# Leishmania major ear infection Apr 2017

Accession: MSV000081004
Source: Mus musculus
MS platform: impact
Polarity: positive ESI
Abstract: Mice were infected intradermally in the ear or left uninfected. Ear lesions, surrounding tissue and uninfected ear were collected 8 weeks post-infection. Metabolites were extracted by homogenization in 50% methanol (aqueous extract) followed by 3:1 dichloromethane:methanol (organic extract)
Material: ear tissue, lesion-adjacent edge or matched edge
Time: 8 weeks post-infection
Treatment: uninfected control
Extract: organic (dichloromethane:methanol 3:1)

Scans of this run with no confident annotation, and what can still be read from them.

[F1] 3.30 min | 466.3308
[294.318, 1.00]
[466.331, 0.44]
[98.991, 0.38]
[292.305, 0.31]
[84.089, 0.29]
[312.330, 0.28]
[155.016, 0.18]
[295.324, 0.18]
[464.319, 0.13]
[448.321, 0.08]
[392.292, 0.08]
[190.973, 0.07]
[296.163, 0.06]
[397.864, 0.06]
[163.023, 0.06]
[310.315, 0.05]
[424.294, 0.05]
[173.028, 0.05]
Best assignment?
A weak lead: LPE O-18:1, C23H48NO6P, [M+H]+.

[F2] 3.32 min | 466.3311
[294.319, 1.00] [C20H40N+]
[466.331, 0.48] [C23H49NO6P+ (precursor)]
[98.991, 0.35]
[84.088, 0.33]
[312.329, 0.29] [C20H42NO+]
[155.015, 0.18]
[464.316, 0.14]
[292.300, 0.13] [C20H38N+]
[81.077, 0.12]
[295.324, 0.12]
[95.091, 0.09]
[310.314, 0.09] [C20H40NO+]
[190.968, 0.08]
[83.094, 0.08]
[91.060, 0.07]
[117.000, 0.07]
[125.006, 0.05]
[448.314, 0.05]
What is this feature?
Ion C23H49NO6P+, likely [M+H]+ of C23H48NO6P; structure open. Likely class: Glycerophospholipids.

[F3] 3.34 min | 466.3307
[294.317, 1.00] [C20H40N+]
[466.329, 0.49] [C23H49NO6P+ (precursor)]
[98.991, 0.36]
[84.090, 0.26]
[292.304, 0.26]
[312.330, 0.22] [C20H42NO+]
[155.015, 0.19]
[295.320, 0.17]
[464.318, 0.16]
[448.322, 0.14] [C23H47NO5P+ (loss of H2O)]
[98.103, 0.09]
[310.319, 0.08]
[190.964, 0.07]
[81.076, 0.07]
[83.094, 0.07]
[91.061, 0.07]
[184.073, 0.06] [C5H15NO4P+]
[79.053, 0.06]
Annotation?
A weak lead: LPE O-18:1, C23H48NO6P, [M+H]+.

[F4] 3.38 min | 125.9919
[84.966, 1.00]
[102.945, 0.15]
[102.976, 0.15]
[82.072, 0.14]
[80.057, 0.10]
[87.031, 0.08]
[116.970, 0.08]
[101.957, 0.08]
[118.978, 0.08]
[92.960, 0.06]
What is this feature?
Likely inorganic or metal-containing ion.

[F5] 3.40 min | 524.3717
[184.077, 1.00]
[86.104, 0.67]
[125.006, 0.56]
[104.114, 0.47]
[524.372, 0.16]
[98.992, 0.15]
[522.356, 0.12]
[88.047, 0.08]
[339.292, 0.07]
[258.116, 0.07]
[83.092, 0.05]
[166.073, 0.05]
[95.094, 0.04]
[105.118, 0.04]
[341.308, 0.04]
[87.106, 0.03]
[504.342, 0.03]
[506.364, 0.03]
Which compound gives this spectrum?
Ion formula C26H55NO7P+; adduct and structure open. A better scan would help confirm this. Some main peaks are unassigned, so the spectrum may be mixed.

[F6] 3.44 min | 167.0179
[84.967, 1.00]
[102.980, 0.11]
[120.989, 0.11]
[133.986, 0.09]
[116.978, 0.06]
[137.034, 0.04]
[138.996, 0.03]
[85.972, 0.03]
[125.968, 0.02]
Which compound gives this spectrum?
Likely inorganic or metal-containing ion. A better scan would help confirm this.

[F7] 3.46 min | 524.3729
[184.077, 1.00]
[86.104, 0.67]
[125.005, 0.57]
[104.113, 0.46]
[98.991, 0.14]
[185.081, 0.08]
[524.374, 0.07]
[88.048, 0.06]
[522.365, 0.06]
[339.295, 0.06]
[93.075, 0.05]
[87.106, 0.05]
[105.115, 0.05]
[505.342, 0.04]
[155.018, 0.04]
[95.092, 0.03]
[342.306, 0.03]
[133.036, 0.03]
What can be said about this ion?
Ion formula C26H55NO7P+; adduct and structure open. A better scan would help confirm this. Some main peaks are unassigned, so the spectrum may be mixed.

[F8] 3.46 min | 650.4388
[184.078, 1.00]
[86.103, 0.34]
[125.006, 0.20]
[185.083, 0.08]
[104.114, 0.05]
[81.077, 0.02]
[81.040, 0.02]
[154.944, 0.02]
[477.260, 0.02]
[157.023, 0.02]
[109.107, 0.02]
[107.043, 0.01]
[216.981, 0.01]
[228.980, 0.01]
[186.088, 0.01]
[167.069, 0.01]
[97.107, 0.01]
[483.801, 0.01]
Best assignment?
Best ion formula, uncertain: C33H65NO9P+. A better scan would help confirm this. Some main peaks are unassigned, so the spectrum may be mixed.
